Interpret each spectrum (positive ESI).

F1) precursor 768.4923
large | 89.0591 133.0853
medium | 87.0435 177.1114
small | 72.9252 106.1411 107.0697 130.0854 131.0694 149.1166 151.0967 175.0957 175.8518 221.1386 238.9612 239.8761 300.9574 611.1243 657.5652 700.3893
Ion C34H74NO17+, likely [M+NH4]+ of C34H70O17; structure open. Likely class: Organooxygen compounds. RT = 273 s.
Fragment ions: 87.0435 = C4H7O2+ | 89.0591 = C4H9O2+ | 107.0697 = C4H11O3+ | 131.0694 = C6H11O3+ | 133.0853 = C6H13O3+ | 177.1114 = C8H17O4+
Candidates for C34H70O17 [M+NH4]+, with the chance of each: CCC(CO)(COCCOCCOCCOCCOCCOCCOCCO)COCCOCCOCCOCCOCCOCCOCCO (in silico) (7%) | CCC(COCCOCCOCCOCCO)(COCCOCCOCCOCCOCCO)COCCOCCOCCOCCOCCO (in silico) (4%) | something else (89%)

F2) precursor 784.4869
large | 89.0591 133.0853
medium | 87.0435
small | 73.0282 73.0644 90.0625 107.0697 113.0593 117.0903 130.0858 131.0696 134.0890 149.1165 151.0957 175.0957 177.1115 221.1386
[M+NH4]+ of C34H70O18, probably HO-PEG17-OH, OCCOCCOCCOCCOCCOCCOCCOCCOCCOCCOCCOCCOCCOCCOCCOCCOCCO. Likely class: Organooxygen compounds. RT = 279 s.
Fragment ions: 87.0435 = C4H7O2+ | 89.0591 = C4H9O2+ (*CCOCCO) | 107.0697 = C4H11O3+ (*OCCOCCO) | 131.0696 = C6H11O3+ | 133.0853 = C6H13O3+ (*CCOCCOCCO) | 175.0957 = C8H15O4+ | 177.1115 = C8H17O4+ (*CCOCCOCCOCCO)
Candidates for C34H70O18 [M+NH4]+, with the chance of each: HO-PEG17-OH, OCCOCCOCCOCCOCCOCCOCCOCCOCCOCCOCCOCCOCCOCCOCCOCCOCCO (87%) | something else (13%)

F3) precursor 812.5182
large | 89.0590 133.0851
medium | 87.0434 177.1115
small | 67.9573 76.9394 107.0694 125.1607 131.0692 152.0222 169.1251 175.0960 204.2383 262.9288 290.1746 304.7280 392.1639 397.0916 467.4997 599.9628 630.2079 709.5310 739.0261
Ion C36H78NO18+, likely [M+NH4]+ of C36H74O18; structure open. Likely class: Organooxygen compounds. RT = 279 s.
Fragment ions: 87.0434 = C4H7O2+ | 89.0590 = C4H9O2+ | 131.0692 = C6H11O3+ | 133.0851 = C6H13O3+ | 177.1115 = C8H17O4+
Candidates for C36H74O18 [M+NH4]+, with the chance of each: CCC(COCCOCCOCCOCCOCCO)(COCCOCCOCCOCCOCCO)COCCOCCOCCOCCOCCO (30%) | CCC(COCCOCCOCCOCCO)(COCCOCCOCCOCCO)COCCOCCOCCOCCOCCOCCOCCO (in silico) (5%) | CCC(CO)(COCCOCCOCCOCCOCCOCCOCCO)COCCOCCOCCOCCOCCOCCOCCOCCO (in silico) (4%) | something else (61%)

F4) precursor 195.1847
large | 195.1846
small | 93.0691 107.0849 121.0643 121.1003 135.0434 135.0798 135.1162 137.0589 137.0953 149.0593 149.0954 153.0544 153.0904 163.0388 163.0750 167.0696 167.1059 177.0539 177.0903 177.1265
Low-mass fragments fit 135.1162 C10H15+, 121.1003 C9H13+, 107.0849 C8H11+, 93.0691 C7H9+. No formula scored well. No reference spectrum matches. RT = 281 s

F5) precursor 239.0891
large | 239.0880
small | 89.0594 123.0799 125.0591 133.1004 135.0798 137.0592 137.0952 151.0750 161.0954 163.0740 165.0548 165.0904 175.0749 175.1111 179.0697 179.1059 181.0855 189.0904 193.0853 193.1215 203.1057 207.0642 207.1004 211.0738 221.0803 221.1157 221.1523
Tentative composition C10H16NaO5+. RT = 281 s

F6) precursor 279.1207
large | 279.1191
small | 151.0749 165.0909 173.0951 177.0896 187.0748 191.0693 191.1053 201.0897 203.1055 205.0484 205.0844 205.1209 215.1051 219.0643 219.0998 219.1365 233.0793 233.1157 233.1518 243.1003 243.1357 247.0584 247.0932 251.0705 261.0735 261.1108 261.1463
Losses from the precursor: H2O to 261.1108, CH2O2 to 233.1157, C2H6O to 233.0793, C2H4O2 to 219.0998. Low-mass fragments fit 151.0749 C9H11O2+. Ranked ion formulas (unconfirmed): C10H20ClN4O3+ 0.15. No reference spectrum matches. RT = 281 s

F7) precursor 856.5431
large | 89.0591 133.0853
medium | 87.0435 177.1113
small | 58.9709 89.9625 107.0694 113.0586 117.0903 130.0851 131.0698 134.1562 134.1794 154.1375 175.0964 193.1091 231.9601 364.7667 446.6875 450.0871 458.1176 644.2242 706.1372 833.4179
Tentative composition C38H82NO19+. Likely class: Organooxygen compounds. RT = 285 s.
Fragment ions: 87.0435 = C4H7O2+ | 89.0591 = C4H9O2+ | 107.0694 = C4H11O3+ | 131.0698 = C6H11O3+ | 133.0853 = C6H13O3+ | 175.0964 = C8H15O4+ | 177.1113 = C8H17O4+
Candidates for C38H78O19 [M+NH4]+, with the chance of each: CCC(CO)(COCCOCCOCCOCCOCCOCCOCCOCCO)COCCOCCOCCOCCOCCOCCOCCOCCO (in silico) (8%) | OCCOCCOCCOCCOCCOCCOCCOCCOCCCCOCCOCCOCCOCCOCCOCCOCCOCCOCCO (4%) | something else (88%)

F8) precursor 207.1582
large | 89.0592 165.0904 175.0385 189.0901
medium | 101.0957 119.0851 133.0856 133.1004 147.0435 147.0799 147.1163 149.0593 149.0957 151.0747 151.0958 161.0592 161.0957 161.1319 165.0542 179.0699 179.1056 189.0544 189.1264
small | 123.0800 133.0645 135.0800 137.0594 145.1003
The ion is C10H23O4+. This scan alone may not settle the call. RT = 288 s

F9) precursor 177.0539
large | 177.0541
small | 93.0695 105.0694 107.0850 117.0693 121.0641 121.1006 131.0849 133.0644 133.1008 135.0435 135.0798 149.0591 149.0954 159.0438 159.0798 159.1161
Tentative composition C10H9O3+. The call may need more than this one scan. RT = 288 s

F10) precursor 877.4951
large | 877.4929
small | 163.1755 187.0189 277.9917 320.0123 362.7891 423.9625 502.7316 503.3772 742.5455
Tentative composition C38H78NaO20+. Another ion of the same compound would help confirm this. RT = 290 s

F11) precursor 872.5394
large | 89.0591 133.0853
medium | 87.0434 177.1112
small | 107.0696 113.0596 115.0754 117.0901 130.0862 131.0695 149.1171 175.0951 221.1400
[M+NH4]+ of C38H78O20, probably OCCOCCOCCOCCOCCOCCOCCOCCOCCOCCOCCOCCOCCOCCOCCOCCOCCOCCOCCO. Likely class: Organooxygen compounds. RT = 290 s.
Fragment ions: 87.0434 = C4H7O2+ | 89.0591 = C4H9O2+ (*CCOCCO) | 107.0696 = C4H11O3+ (*OCCOCCO) | 117.0901 = C6H13O2+ | 131.0695 = C6H11O3+ | 133.0853 = C6H13O3+ (*CCOCCOCCO) | 175.0951 = C8H15O4+ | 177.1112 = C8H17O4+ (*CCOCCOCCOCCO)
Candidates for C38H78O20 [M+NH4]+, with the chance of each: OCCOCCOCCOCCOCCOCCOCCOCCOCCOCCOCCOCCOCCOCCOCCOCCOCCOCCOCCO (73%) | something else (27%)

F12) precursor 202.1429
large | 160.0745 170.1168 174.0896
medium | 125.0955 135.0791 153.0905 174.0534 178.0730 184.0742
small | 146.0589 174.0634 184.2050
Tentative composition C10H20NO3+. RT = 293 s

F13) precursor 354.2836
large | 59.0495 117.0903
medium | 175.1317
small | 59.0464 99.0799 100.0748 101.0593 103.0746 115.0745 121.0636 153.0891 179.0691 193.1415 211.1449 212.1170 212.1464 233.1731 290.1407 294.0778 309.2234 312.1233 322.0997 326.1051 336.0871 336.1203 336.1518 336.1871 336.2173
Ion C17H40NO6+, likely [M+NH4]+ of C17H36O6; structure open. This scan alone may not settle the call. RT = 297 s.
Fragment ions: 59.0495 = C3H7O+ | 99.0799 = C6H11O+ | 101.0593 = C5H9O2+ | 115.0745 = C6H11O2+ | 117.0903 = C6H13O2+ | 175.1317 = C9H19O3+
Candidates for C17H36O6 [M+NH4]+, with the chance of each: CCOCC(C)OCC(C)OCC(C)OCC(C)OCC(C)O (15%) | CCOC(C)COC(C)COC(C)COC(C)COC(C)CO (11%) | something else (74%)

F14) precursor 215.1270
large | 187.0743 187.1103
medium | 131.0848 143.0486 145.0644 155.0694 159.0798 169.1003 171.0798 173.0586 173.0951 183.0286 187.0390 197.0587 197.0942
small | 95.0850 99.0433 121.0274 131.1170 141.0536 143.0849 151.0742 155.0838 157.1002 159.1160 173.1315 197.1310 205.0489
The ion is C11H19O4+. Another ion of the same compound would help confirm this. RT = 299 s

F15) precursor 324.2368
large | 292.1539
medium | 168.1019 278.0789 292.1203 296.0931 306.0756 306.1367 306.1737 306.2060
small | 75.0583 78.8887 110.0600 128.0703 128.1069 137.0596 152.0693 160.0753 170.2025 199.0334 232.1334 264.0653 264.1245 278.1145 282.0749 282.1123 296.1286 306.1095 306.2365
Tentative composition C15H34NO6+. Another ion of the same compound would help confirm this. RT = 302 s

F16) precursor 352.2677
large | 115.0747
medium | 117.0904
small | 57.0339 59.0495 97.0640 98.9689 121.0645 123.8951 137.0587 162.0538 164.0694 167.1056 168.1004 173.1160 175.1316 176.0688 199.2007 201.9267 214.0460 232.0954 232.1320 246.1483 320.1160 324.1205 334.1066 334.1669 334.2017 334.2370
Ion C17H38NO6+, likely [M+NH4]+ of C17H34O6; structure open. RT = 303 s.
Fragment ions: 59.0495 = C3H7O+ | 97.0640 = C6H9O+ | 115.0747 = C6H11O2+ | 117.0904 = C6H13O2+ | 137.0587 = C8H9O2+ | 167.1056 = C10H15O2+ | 173.1160 = C9H17O3+ | 175.1316 = C9H19O3+

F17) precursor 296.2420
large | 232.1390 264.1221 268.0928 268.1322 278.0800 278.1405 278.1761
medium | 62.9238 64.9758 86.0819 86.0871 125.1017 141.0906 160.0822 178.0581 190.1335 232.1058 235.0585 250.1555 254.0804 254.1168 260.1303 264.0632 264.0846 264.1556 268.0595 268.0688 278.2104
The ion is C14H34NO5+. This scan alone may not settle the call. RT = 307 s

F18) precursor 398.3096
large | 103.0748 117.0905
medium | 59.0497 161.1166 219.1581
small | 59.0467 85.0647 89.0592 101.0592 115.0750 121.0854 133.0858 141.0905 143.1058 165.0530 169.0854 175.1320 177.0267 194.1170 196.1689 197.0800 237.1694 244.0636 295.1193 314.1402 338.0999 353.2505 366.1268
Ion C19H44NO7+, likely [M+NH4]+ of C19H40O7; structure open. Likely class: Organooxygen compounds. RT = 310 s.
Fragment ions: 59.0497 = C3H7O+ | 101.0592 = C5H9O2+ | 103.0748 = C5H11O2+ | 115.0750 = C6H11O2+ | 117.0905 = C6H13O2+ | 121.0854 = C5H13O3+ | 161.1166 = C8H17O3+ | 175.1320 = C9H19O3+ | 196.1689 = C12H22NO+ | 237.1694 = C11H25O5+

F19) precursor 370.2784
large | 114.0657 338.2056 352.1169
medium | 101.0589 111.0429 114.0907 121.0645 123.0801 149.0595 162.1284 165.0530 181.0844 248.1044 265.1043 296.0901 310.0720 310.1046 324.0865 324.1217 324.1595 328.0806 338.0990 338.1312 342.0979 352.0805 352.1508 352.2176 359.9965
Tentative composition C17H40NO7+. Another ion of the same compound would help confirm this. RT = 310 s

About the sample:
Source given for the study: environmental samples
Mass spectrometer: LTQ Orbitrap Elite
Study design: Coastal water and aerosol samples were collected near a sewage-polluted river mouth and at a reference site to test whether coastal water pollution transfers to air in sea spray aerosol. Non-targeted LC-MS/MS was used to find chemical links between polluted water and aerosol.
Material: sea spray aerosol on filter
Study: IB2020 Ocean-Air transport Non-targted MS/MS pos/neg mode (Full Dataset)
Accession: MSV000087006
